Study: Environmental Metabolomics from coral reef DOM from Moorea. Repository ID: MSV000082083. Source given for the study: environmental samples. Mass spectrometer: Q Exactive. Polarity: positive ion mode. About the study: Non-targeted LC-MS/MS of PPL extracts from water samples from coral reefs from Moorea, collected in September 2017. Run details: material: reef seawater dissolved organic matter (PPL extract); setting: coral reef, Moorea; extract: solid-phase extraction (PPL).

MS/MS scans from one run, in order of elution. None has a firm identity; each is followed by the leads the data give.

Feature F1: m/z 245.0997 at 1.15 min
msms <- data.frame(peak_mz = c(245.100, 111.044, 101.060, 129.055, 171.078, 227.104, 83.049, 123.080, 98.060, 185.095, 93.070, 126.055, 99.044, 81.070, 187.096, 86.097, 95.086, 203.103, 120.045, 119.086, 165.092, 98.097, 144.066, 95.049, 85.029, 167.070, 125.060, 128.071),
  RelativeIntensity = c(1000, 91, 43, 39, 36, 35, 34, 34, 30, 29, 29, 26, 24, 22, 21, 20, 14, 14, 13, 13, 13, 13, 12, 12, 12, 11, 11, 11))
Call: Fragments with one fitting formula: 128.071 C6H10NO2+, 126.055 C6H8NO2+, 119.086 C9H11+, 101.060 C5H9O2+, 98.097 C6H12N+, 98.060 C5H8NO+, 95.086 C7H11+, 95.049 C6H7O+, 93.070 C7H9+, 86.097 C5H12N+, 83.049 C5H7O+, 81.070 C6H9+. Often a marker: 86.097 (leucine or isoleucine immonium); isomers are possible. No confident formula. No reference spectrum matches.

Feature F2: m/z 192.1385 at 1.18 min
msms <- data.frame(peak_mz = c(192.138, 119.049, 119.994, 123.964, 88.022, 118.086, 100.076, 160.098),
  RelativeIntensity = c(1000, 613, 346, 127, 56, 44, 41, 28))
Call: Fragments with one fitting formula: 100.076 C5H10NO+. No confident formula. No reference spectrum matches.

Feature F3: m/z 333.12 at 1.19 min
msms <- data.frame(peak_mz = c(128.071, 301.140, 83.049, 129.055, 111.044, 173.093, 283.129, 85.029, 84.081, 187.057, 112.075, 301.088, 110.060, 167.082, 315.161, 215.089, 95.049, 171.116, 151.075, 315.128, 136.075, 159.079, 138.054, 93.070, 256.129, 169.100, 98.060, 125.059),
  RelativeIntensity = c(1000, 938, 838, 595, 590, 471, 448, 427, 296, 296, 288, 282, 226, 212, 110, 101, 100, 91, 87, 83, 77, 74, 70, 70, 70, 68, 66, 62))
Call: Fragments with one fitting formula: 173.093 C7H13N2O3+, 167.082 C8H11N2O2+, 129.055 C6H9O3+, 128.071 C6H10NO2+, 125.059 C7H9O2+, 112.075 C6H10NO+, 111.044 C6H7O2+, 110.060 C6H8NO+, 98.060 C5H8NO+, 95.049 C6H7O+, 93.070 C7H9+, 85.029 C4H5O2+, 84.081 C5H10N+, 83.049 C5H7O+. Often a marker: 84.081 (lysine or pipecolate immonium); isomers are possible. No confident formula. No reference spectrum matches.
